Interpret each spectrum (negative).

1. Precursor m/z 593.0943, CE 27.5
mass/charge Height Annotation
109.030 9 C6H5O2-
145.029 13 C9H5O2-
227.035 43 C13H7O4-
229.050 10
255.030 73
256.036 10
280.038 15
284.033 76 C15H8O6-•
285.040 100
429.098 32
Assignment: Ion formula probably C29H21O14-. Estimated probability 0.83.

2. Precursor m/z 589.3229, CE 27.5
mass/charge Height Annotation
75.009 100 C2H3O3-
Assignment: Ion formula probably C29H49O12-. Estimated probability 0.57.

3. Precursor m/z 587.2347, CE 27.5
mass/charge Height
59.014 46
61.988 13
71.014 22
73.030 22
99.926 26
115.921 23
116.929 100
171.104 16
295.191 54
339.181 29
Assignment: Ion formula probably C27H39O14-.

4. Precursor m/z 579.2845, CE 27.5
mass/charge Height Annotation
71.014 7 C3H3O2-
78.986 6 CH3O2S-
79.957 12
80.965 62 HO3S-
94.981 14 CH3O3S-
96.960 7 HO4S-
152.986 6 C3H5O5S-
164.986 11 C4H5O5S-
225.007 14 C6H9O7S-
579.284 100 precursor
Assignment: Likely the lipid SQMG 18:2 (C27H48O11S, [M-H]-). Estimated probability 0.85.

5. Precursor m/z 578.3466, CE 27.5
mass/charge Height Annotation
59.014 13 C2H3O2-
78.959 5 O3P-
80.965 8
279.233 100 C18H31O2-
280.236 7
504.310 31 C25H47NO7P- loss of C3H6O2
Assignment: A weak lead: LPC 18:2, C26H50NO7P, [M+CH3COO]-. Estimated probability 0.50.

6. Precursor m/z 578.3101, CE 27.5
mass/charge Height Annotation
78.959 100 O3P-
96.970 8 H2O4P-
152.996 14 C3H6O5P-
171.006 19 C3H8O6P-
578.310 60 precursor
Assignment: Ion C27H49NO10P-, likely [M-H]- of C27H50NO10P; structure open. Estimated probability 0.89.

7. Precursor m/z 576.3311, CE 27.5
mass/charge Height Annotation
59.014 16 C2H3O2-
78.959 6 O3P-
277.217 100 C18H29O2-
278.221 7
502.294 34 C25H45NO7P- loss of C3H6O2
Assignment: Ion C28H51NO9P-, likely [M+CH3COO]- of C26H48NO7P; structure open. Likely class: Glycerophospholipids. Estimated probability 0.85.

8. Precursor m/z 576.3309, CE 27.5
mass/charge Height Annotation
59.014 25 C2H3O2-
78.959 24 O3P-
224.070 10 C7H15NO5P-
277.217 100 C18H29O2-
278.221 6
502.294 77 C25H45NO7P- loss of C3H6O2
503.297 8
Assignment: Ion C28H51NO9P-, likely [M+CH3COO]- of C26H48NO7P; structure open. Estimated probability 0.85.

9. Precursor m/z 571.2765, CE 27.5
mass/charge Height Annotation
59.014 46 C2H3O2-
73.030 30 C3H5O2-
87.009 100 C3H3O3-
171.103 56 C9H15O3-
201.113 55 C10H17O4-
213.113 86 C11H17O4-
217.108 31 C10H17O5-
231.124 35
339.145 59
571.275 99 precursor
Assignment: Ion formula probably C28H43O12-. Estimated probability 0.82.

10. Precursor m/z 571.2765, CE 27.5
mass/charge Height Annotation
59.014 11 C2H3O2-
73.030 100 C3H5O2-
87.009 15 C3H3O3-
87.045 41 C4H7O2-
187.098 12 C9H15O4-
217.108 50 C10H17O5-
465.289 8
483.293 11
527.287 7 C27H43O10- loss of CO2
571.274 29 precursor
Assignment: Ion formula probably C28H43O12-. Estimated probability 0.63.

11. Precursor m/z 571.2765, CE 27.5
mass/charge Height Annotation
59.014 11 C2H3O2-
73.030 100 C3H5O2-
87.009 15 C3H3O3-
87.045 41 C4H7O2-
187.098 12 C9H15O4-
217.108 50 C10H17O5-
465.289 8
483.293 11
527.287 7 C27H43O10- loss of CO2
571.274 29 precursor
Assignment: Ion formula probably C28H43O12-. Estimated probability 0.63.

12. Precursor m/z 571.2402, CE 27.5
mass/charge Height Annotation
59.014 36 C2H3O2-
95.014 31 C5H3O2-
111.009 31 C5H3O3-
135.030 20 C4H7O5-
142.999 23 C5H3O5-
291.196 17 C18H27O3-
335.188 14 C19H27O5-
397.223 14 C21H33O7- loss of C6H6O6
409.224 37 C22H33O7- loss of C5H6O6
571.239 100 precursor
Assignment: Ion formula probably C27H39O13-. Estimated probability 0.78.

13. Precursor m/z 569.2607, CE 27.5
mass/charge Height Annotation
59.014 5 C2H3O2-
87.009 14 C3H3O3-
123.082 12 C8H11O-
125.097 27 C8H13O-
169.087 5 C9H13O3-
187.098 100 C9H15O4-
311.185 5
355.213 4 C19H31O6-
481.280 13
569.260 15 precursor
Assignment: Ion formula probably C28H41O12-. Estimated probability 0.58.

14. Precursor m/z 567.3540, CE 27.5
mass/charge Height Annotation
167.144 13 C11H19O-
209.155 19 C13H21O2-
215.165 77 C12H23O3-
229.181 7 C13H25O3-
233.155 43 C15H21O2-
251.166 24 C15H23O3-
295.156 12 C16H23O5-
351.181 7
369.192 12
567.354 100 precursor
Assignment: Ion formula probably C31H51O9-. Estimated probability 0.58.

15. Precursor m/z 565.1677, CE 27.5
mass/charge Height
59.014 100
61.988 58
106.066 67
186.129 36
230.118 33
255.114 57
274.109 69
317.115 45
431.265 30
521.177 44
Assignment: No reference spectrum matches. Formula: undetermined. By mass alone: 106.066 C7H8N-, 59.014 C2H3O2-.

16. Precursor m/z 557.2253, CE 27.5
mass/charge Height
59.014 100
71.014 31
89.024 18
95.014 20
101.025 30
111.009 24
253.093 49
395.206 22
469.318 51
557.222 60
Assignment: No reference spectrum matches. Formula: undetermined. By mass alone: 111.009 C5H3O3-, 101.025 C4H5O3-, 95.014 C5H3O2-, 89.024 C3H5O3-, 71.014 C3H3O2-, 59.014 C2H3O2-.

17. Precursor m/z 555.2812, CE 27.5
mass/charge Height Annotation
59.014 48 C2H3O2-
116.929 7
150.069 52 C9H10O2-•
163.077 33 C10H11O2-
164.084 12 C10H12O2-•
171.103 15 C9H15O3-
179.108 35 C11H15O2-
350.210 61 C20H30O5-•
351.217 62
555.281 100 precursor
Assignment: Ion C28H43O11-, likely [M-H]- of C28H44O11; structure open. Estimated probability 0.79.

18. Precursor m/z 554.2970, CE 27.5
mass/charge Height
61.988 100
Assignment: Ion formula probably C28H44NO10-. Estimated probability 0.53.

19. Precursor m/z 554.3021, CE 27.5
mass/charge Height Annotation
78.959 22
224.069 7 C7H15NO5P-
279.233 100 C18H31O2-
280.237 7
504.310 67
505.314 5
Assignment: Likely the lipid LPC 18:2 (C26H50NO7P, [M+Cl]-). Estimated probability 0.71.

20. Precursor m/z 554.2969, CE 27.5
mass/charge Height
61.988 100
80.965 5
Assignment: Ion formula probably C28H44NO10-. Estimated probability 0.53.

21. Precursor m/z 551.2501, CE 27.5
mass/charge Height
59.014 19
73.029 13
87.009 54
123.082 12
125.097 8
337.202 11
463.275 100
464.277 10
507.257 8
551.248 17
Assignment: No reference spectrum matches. Formula: undetermined. By mass alone: 125.097 C8H13O-, 123.082 C8H11O-, 87.009 C3H3O3-, 73.029 C3H5O2-, 59.014 C2H3O2-.

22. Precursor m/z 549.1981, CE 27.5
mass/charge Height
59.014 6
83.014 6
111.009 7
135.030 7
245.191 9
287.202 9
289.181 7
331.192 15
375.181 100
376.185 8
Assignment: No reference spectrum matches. Formula: undetermined. By mass alone: 111.009 C5H3O3-, 83.014 C4H3O2-, 59.014 C2H3O2-.

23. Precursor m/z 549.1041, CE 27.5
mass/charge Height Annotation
121.030 100 C7H5O2-
165.019 50 C8H5O4-
549.104 27 precursor
Assignment: Tentatively O=C(O)c1ccc(C(=O)OCCOC(=O)c2ccc(C(=O)OCCOC(=O)c3ccc(C(=O)O)cc3)cc2)cc1 or a related isomer (C28H22O12, [M-H]-). Estimated probability 0.50.
Possible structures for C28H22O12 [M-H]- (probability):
- O=C(O)c1ccc(C(=O)OCCOC(=O)c2ccc(C(=O)OCCOC(=O)c3ccc(C(=O)O)cc3)cc2)cc1, p=38%
- not listed, p=62%

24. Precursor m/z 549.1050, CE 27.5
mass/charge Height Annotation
75.009 34 C2H3O3-
121.030 24 C7H5O2-
145.030 19 C9H5O2-
173.025 38
185.024 40
243.066 19 C14H11O4-
253.051 27 C15H9O4-
255.066 22 C15H11O4-
307.061 47 C18H11O5-
429.098 100 C25H17O7- loss of C3H4O5
Assignment: Ion C28H21O12-, likely [M-H]- of C28H22O12; structure open. Estimated probability 0.78.

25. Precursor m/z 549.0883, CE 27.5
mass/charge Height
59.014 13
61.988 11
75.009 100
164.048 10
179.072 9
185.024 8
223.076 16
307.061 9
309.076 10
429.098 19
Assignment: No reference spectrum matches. Ranked ion formulas (unconfirmed): C16H25N2O17S- (96% of fragment height). By mass alone: 75.009 C2H3O3-, 59.014 C2H3O2-.

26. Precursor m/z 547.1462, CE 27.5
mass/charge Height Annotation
71.014 14 C3H3O2-
75.009 13 C2H3O3-
85.030 15 C4H5O2-
119.050 9 C8H7O-
129.020 9 C5H5O4-
191.071 8 C11H11O3-
210.069 21 C14H10O2-•
211.077 100 C14H11O2-
225.092 7 C15H13O2-
297.113 16 C18H17O4-
Assignment: Ion formula probably C26H27O13-. Estimated probability 0.51.

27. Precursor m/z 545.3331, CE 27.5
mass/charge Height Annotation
59.014 33 C2H3O2-
71.014 11 C3H3O2-
88.988 38 C2HO4-
116.929 13
123.082 24 C8H11O-
141.092 63 C8H13O2-
457.355 100 C26H49O6- loss of C2O4
458.358 12
483.335 15 C27H47O7- loss of CH2O3
501.347 10
Assignment: Ion C28H49O10-, likely [M-H]- of C28H50O10; structure open. Estimated probability 0.84.

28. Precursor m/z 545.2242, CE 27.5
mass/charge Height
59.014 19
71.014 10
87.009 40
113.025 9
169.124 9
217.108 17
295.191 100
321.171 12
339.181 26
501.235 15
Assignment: Ion C25H37O13-, likely [M-H]- of C25H38O13; structure open.

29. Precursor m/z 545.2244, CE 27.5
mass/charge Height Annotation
59.014 40 C2H3O2-
71.014 14 C3H3O2-
87.009 75 C3H3O3-
101.024 12 C4H5O3-
285.040 12
295.155 18 C16H23O5-
295.191 100
339.181 31 C18H27O6-
501.234 22 C24H37O11- loss of CO2
545.223 14 precursor
Assignment: Ion C25H37O13-, likely [M-H]- of C25H38O13; structure open. Estimated probability 0.95.

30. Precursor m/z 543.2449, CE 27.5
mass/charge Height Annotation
59.014 32 C2H3O2-
71.014 24 C3H3O2-
73.030 31 C3H5O2-
83.014 9 C4H3O2-
101.024 20 C4H5O3-
169.123 11 C10H17O2-
277.181 9 C17H25O3-
295.191 100
309.207 11 C18H29O4-
337.202 15
Assignment: Ion C26H39O12-, likely [M-H]- of C26H40O12; structure open. Estimated probability 0.82.

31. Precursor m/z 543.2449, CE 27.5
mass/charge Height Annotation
59.014 32 C2H3O2-
71.014 24 C3H3O2-
73.030 31 C3H5O2-
83.014 9 C4H3O2-
101.024 20 C4H5O3-
169.123 11 C10H17O2-
277.181 9 C17H25O3-
295.191 100
309.207 11 C18H29O4-
337.202 15
Assignment: Ion C26H39O12-, likely [M-H]- of C26H40O12; structure open. Estimated probability 0.82.

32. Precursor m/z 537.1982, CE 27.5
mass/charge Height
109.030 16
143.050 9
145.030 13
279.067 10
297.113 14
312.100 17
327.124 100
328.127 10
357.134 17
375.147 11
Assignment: Ion formula C26H33O12-; adduct and structure open.

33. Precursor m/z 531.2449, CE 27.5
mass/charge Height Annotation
59.014 74 C2H3O2-
69.035 12 C4H5O-
71.014 18 C3H3O2-
75.009 26 C2H3O3-
89.024 10 C3H5O3-
101.025 14 C4H5O3-
145.030 19 C9H5O2-
235.134 100 C14H19O3-
253.093 23 C9H17O8-
279.030 14
Assignment: Ion formula probably C25H39O12-. Estimated probability 0.77.

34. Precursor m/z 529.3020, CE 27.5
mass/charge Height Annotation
59.014 9 C2H3O2-
71.014 6 C3H3O2-
89.024 6 C3H5O3-
101.024 7 C4H5O3-
195.139 9 C12H19O2-
223.134 5 C13H19O3-
253.093 30 C9H17O8-
275.202 7 C18H27O2-
293.212 100 C18H29O3-
294.215 7
Assignment: A weak lead: MGMG 18:3;O, C27H46O10, [M-H]-. Estimated probability 0.59.

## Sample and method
Study organism: Nephrolepis auriculata
Mass spectrometer: Q Exactive
Project: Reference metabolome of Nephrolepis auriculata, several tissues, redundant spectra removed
